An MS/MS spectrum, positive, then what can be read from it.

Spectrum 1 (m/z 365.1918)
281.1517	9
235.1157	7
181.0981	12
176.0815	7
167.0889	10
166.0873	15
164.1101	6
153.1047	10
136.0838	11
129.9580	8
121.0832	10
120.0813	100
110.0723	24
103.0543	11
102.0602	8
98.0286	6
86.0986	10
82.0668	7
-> Fragments with one fitting formula: 120.0813 C8H10N+, 103.0543 C8H7+. Often a marker: 120.0813 (phenylalanine immonium); isomers are possible. Eluted at 0.9 min.

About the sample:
Species named by the depositors: Homo sapiens
MS platform: maXis
Preparation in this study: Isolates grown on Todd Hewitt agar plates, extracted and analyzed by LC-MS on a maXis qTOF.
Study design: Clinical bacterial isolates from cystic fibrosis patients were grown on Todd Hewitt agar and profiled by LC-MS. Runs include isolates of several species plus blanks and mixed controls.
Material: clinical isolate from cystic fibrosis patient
Medium: Todd Hewitt agar
Study: CF Strains Todd Hewitt Agar
